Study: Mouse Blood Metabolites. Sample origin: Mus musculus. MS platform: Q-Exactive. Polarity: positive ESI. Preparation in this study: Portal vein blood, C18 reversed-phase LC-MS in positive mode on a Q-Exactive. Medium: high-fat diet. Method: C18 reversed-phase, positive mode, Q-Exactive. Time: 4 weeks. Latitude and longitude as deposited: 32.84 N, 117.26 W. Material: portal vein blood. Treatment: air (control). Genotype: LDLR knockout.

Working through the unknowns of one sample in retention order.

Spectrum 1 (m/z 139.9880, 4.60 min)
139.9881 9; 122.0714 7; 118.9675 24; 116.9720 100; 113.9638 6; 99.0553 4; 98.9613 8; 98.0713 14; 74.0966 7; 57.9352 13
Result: Reads as inorganic or metal-containing ion. (p = 0.80)

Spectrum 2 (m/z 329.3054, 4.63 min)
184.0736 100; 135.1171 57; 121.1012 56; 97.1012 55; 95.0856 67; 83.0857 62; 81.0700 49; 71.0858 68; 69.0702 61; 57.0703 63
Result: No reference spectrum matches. No formula scored well. By mass alone: 121.1012 C9H13+, 97.1012 C7H13+, 95.0856 C7H11+, 83.0857 C6H11+, 81.0700 C6H9+, 71.0858 C5H11+, 69.0702 C5H9+, 57.0703 C4H9+.

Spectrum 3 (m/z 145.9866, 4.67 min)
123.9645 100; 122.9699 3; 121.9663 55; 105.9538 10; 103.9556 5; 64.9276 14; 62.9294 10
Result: Reads as inorganic or metal-containing ion. (p = 0.80)

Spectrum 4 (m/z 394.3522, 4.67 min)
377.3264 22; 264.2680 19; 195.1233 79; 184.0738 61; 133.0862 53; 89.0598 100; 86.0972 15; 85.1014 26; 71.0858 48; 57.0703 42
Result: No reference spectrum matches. No formula scored well. Mass differences fit NH3 to 377.3264. By mass alone: 89.0598 C4H9O2+, 86.0972 C5H12N+, 85.1014 C6H13+, 71.0858 C5H11+, 57.0703 C4H9+.

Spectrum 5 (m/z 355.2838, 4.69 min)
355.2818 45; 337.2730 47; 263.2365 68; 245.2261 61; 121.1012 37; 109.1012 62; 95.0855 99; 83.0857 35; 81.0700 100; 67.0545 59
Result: C21H39O4+; most likely C21H38O4 as [M+H]+. No structure assigned. (p = 0.97).
Assigned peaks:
  355.2818: precursor
  337.2730: C21H37O3+ (loss of H2O)
  263.2365: C18H31O+ (loss of C3H8O3)
  245.2261: C18H29+
  121.1012: C9H13+
  109.1012: C8H13+
  95.0855: C7H11+
  83.0857: C6H11+
  81.0700: C6H9+
  67.0545: C5H7+

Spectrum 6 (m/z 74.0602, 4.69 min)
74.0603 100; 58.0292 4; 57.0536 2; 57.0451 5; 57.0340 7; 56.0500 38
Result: C3H8NO+; most likely C3H7NO as [M+H]+. No structure assigned. (p = 0.96).
Assigned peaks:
  74.0603: precursor
  58.0292: C2H4NO+ (loss of CH4)
  57.0340: C3H5O+ (loss of NH3)
  56.0500: C3H6N+ (loss of H2O)
Candidates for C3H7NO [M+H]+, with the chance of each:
  Aminoacetone, CC(=O)CN, p=0.42
  Acetone oxime, CC(C)=NO, p=0.06
  N-Methylacetamide, CNC(C)=O, p=0.03
  3-Aminopropanal, NCCC=O, p=0.03
  something else, p=0.46

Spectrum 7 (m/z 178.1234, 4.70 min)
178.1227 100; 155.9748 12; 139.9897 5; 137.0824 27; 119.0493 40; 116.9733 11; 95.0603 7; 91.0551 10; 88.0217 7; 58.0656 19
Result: C11H16NO+; most likely C11H16NO as [M]+. No structure assigned. (p = 0.81).
Assigned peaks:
  178.1227: precursor
  137.0824: C8H11NO+•
  119.0493: C8H7O+ (loss of C3H9N)
  91.0551: C7H7+ (loss of C4H9NO)
  58.0656: C3H8N+
Candidates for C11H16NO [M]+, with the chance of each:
  trimethyl(phenacyl)azanium, C[N+](C)(C)CC(=O)c1ccccc1, p=0.32
  (3-formylphenyl)methyl-trimethylazanium, C[N+](C)(C)Cc1cccc(C=O)c1, p=0.04
  (2-formylphenyl)methyl-trimethylazanium, C[N+](C)(C)Cc1ccccc1C=O, p=0.03
  something else, p=0.61

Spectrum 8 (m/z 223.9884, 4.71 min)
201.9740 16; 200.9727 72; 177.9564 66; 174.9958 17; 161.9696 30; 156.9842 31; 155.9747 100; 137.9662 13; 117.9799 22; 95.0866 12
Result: Reads as inorganic or metal-containing ion. (p = 0.80)

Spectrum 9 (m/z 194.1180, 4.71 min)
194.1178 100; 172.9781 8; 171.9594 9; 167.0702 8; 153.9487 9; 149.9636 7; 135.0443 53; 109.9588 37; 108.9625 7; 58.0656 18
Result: Ion formula C11H16NO2+; adduct and structure open.

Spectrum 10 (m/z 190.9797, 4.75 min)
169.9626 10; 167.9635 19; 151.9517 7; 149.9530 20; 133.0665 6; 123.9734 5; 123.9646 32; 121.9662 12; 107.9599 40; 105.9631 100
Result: Reads as inorganic or metal-containing ion. (p = 0.80)

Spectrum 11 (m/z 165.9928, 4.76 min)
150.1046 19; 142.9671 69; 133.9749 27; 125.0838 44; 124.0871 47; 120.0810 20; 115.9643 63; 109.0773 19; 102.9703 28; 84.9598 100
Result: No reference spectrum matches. No formula scored well.

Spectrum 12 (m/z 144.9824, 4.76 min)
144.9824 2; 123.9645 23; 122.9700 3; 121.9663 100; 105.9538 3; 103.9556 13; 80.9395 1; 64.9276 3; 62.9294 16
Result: Reads as inorganic or metal-containing ion. (p = 0.80)

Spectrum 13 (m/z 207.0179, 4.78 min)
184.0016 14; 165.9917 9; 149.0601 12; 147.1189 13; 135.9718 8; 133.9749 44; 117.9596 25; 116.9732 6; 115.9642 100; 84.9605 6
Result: Reads as inorganic or metal-containing ion. (p = 0.80)

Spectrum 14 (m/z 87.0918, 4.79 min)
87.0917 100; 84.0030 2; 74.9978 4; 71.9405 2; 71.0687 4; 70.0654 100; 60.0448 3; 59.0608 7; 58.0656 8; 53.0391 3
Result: Tentatively Piperazine, C1CNCCN1 (C4H10N2, [M+H]+). (p = 0.70).
Assigned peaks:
  87.0917: precursor
  70.0654: C4H8N+ (loss of NH3)
  59.0608: C2H7N2+ (loss of C2H4)
  58.0656: C3H8N+ (loss of CH3N)
Candidates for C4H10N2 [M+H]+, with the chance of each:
  Piperazine, C1CNCCN1, p=0.70
  pyrrolidin-3-amine, NC1CCNC1, p=0.04
  something else, p=0.26

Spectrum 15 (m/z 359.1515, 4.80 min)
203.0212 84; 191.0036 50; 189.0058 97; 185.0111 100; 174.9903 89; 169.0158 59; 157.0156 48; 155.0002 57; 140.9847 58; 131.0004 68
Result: Reads as metal adduct ion. (p = 0.81)

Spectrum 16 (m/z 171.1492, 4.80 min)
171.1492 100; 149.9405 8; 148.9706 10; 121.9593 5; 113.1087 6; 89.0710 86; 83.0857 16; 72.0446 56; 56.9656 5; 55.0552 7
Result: C9H19N2O+; most likely C9H18N2O as [M+H]+. No structure assigned. (p = 0.87).
Assigned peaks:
  171.1492: precursor
  89.0710: C3H9N2O+ (loss of C6H10)
  83.0857: C6H11+ (loss of C3H8N2O)
  72.0446: C3H6NO+ (loss of C6H13N)
  55.0552: C4H7+
Candidates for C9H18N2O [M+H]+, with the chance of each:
  3-Cyclohexyl-1,1-dimethylurea, CN(C)C(=O)NC1CCCCC1, p=0.27
  something else, p=0.73

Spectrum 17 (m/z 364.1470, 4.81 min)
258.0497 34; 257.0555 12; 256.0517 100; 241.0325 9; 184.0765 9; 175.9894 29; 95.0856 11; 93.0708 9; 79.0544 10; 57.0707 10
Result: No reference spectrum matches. No formula scored well. By mass alone: 95.0856 C7H11+, 93.0708 C7H9+, 79.0544 C6H7+, 57.0707 C4H9+.

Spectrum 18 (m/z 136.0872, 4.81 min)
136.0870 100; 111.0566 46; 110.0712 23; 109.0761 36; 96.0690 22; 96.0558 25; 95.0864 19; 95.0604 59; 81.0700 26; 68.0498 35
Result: Best ion formula, uncertain: C7H10N3+. (p = 0.85).
Assigned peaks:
  136.0870: precursor
  110.0712: C5H8N3+ (loss of C2H2)
  109.0761: C6H9N2+ (loss of HCN)
  96.0558: C4H6N3+ (loss of C3H4)
  95.0604: C5H7N2+ (loss of C2H3N)
  81.0700: C6H9+ (loss of CHN3)
  68.0498: C4H6N+ (loss of C3H4N2)

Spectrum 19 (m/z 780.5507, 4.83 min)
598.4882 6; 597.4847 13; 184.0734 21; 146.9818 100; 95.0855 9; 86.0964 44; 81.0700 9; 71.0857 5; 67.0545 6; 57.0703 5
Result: C42H80NNaO8P+; most likely C42H80NO8P as [M+Na]+. No structure assigned. Likely class: Glycerophospholipids. (p = 0.82).
Assigned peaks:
  146.9818: C2H5NaO4P+
  95.0855: C7H11+
  86.0964: C5H12N+
  81.0700: C6H9+
  71.0857: C5H11+
  67.0545: C5H7+
  57.0703: C4H9+

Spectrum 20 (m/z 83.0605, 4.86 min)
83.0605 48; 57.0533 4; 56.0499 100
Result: Tentatively Fomepizole, Cc1cn[nH]c1 (C4H6N2, [M+H]+). (p = 0.66).
Assigned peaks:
  83.0605: precursor
  56.0499: C3H6N+ (loss of HCN)
Candidates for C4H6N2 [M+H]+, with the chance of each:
  Fomepizole, Cc1cn[nH]c1, p=0.66
  4-methylimidazole, Cc1cnc[nH]1, p=0.09
  something else, p=0.25

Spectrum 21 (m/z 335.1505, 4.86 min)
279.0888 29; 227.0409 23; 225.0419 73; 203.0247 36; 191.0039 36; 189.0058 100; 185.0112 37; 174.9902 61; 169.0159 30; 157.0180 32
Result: Reads as nickel adduct ion (NiC16H27N3O+). (p = 0.84)

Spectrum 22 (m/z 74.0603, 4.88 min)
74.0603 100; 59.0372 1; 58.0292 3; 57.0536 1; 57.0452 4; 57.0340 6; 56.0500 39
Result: C3H8NO+; most likely C3H7NO as [M+H]+. No structure assigned. (p = 0.96).
Assigned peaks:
  74.0603: precursor
  58.0292: C2H4NO+ (loss of CH4)
  57.0340: C3H5O+ (loss of NH3)
  56.0500: C3H6N+ (loss of H2O)
Candidates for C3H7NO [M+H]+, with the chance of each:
  Aminoacetone, CC(=O)CN, p=0.42
  Acetone oxime, CC(C)=NO, p=0.06
  N-Methylacetamide, CNC(C)=O, p=0.03
  3-Aminopropanal, NCCC=O, p=0.03
  something else, p=0.46

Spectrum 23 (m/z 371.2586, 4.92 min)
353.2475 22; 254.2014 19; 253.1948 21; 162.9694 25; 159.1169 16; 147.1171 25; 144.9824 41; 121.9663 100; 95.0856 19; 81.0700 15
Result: Ion formula C24H35O3+; adduct and structure open. Likely class: Steroids and steroid derivatives. (p = 0.99).
Assigned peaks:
  353.2475: C24H33O2+ (loss of H2O)
  254.2014: C19H26+•
  253.1948: C19H25+
  159.1169: C12H15+
  147.1171: C11H15+
  95.0856: C7H11+
  81.0700: C6H9+

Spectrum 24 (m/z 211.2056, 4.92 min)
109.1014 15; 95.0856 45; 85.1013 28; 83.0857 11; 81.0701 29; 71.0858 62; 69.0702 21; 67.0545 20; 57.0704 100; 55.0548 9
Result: [M+H-H2O]+ of C14H28O2; a weak lead is Myristic acid, CCCCCCCCCCCCCC(=O)O or something close to it. (p = 0.60).
Assigned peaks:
  109.1014: C8H13+
  95.0856: C7H11+
  85.1013: C6H13+
  83.0857: C6H11+
  81.0701: C6H9+
  71.0858: C5H11+
  69.0702: C5H9+
  67.0545: C5H7+
  57.0704: C4H9+
  55.0548: C4H7+
Candidates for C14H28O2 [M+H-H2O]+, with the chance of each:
  Myristic acid, CCCCCCCCCCCCCC(=O)O, p=0.60
  2-hydroxytetradecan-5-one, CCCCCCCCCC(=O)CCC(C)O, p=0.08
  1-hydroxytetradecan-4-one, CCCCCCCCCCC(=O)CCCO, p=0.05
  something else, p=0.27

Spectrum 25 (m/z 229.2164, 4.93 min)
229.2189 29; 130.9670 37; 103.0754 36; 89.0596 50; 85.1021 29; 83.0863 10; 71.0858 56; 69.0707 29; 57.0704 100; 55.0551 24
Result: [M+H]+ of C14H28O2; a weak lead is Myristic acid, CCCCCCCCCCCCCC(=O)O or something close to it. Likely class: Fatty Acyls. (p = 0.61).
Assigned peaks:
  229.2189: precursor
  103.0754: C5H11O2+
  85.1021: C6H13+
  83.0863: C6H11+
  71.0858: C5H11+
  69.0707: C5H9+
  57.0704: C4H9+
  55.0551: C4H7+
Candidates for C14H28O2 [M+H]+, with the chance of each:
  Myristic acid, CCCCCCCCCCCCCC(=O)O, p=0.29
  something else, p=0.71

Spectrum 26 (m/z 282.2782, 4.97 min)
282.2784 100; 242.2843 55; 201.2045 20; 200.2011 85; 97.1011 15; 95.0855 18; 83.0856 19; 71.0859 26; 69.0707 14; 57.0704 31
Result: C18H36NO+; most likely C18H35NO as [M+H]+. No structure assigned. (p = 0.84).
Assigned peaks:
  282.2784: precursor
  200.2011: C12H26NO+ (loss of C6H10)
  97.1011: C7H13+
  95.0855: C7H11+
  83.0856: C6H11+
  71.0859: C5H11+
  69.0707: C5H9+
  57.0704: C4H9+

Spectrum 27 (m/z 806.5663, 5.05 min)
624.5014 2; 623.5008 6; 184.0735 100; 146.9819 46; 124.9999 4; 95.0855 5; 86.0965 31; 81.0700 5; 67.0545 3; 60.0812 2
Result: Best ion formula, uncertain: C44H82NNaO8P+. Likely class: Glycerophospholipids. (p = 0.60).
Assigned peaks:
  146.9819: C2H5NaO4P+
  95.0855: C7H11+
  86.0965: C5H12N+
  81.0700: C6H9+

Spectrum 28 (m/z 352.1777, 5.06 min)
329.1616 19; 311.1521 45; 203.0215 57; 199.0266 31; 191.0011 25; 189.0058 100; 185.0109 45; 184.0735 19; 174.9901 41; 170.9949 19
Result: Reads as metal adduct ion. (p = 0.76)

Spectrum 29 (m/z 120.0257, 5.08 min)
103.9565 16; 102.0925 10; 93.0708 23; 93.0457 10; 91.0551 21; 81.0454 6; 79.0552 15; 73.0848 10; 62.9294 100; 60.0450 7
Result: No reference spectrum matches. No formula scored well.

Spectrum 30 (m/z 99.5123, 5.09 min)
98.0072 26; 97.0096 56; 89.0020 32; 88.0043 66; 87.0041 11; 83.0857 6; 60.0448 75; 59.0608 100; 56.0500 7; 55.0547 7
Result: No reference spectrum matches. No formula scored well.

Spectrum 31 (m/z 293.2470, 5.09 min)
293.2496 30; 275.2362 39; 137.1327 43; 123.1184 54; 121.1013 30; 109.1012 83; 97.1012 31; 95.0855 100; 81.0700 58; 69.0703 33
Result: C19H33O2+; most likely C19H32O2 as [M+H]+. No structure assigned. Likely class: Fatty Acyls. (p = 0.86).
Assigned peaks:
  293.2496: precursor
  275.2362: C19H31O+ (loss of H2O)
  137.1327: C10H17+
  121.1013: C9H13+
  109.1012: C8H13+
  97.1012: C7H13+
  95.0855: C7H11+
  81.0700: C6H9+
  69.0703: C5H9+

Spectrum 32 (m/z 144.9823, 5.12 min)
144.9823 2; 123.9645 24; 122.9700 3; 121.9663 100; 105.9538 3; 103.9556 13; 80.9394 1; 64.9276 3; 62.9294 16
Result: Reads as inorganic or metal-containing ion. (p = 0.80)

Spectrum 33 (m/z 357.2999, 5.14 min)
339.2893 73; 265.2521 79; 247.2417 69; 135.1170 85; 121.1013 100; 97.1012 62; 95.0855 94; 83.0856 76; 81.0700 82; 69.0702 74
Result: A weak lead: MG 18:1, C21H40O4, [M+H]+. (p = 0.50).
Assigned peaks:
  339.2893: C21H39O3+ (loss of H2O)
  265.2521: C18H33O+ (loss of C3H8O3)
  247.2417: C18H31+
  135.1170: C10H15+
  121.1013: C9H13+
  97.1012: C7H13+
  95.0855: C7H11+
  83.0856: C6H11+
  81.0700: C6H9+
  69.0702: C5H9+

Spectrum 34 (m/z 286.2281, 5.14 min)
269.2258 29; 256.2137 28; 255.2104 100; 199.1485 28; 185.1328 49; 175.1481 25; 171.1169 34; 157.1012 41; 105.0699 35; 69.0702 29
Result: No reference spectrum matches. No formula scored well. By mass alone: 171.1169 C13H15+, 157.1012 C12H13+, 105.0699 C8H9+, 69.0702 C5H9+.
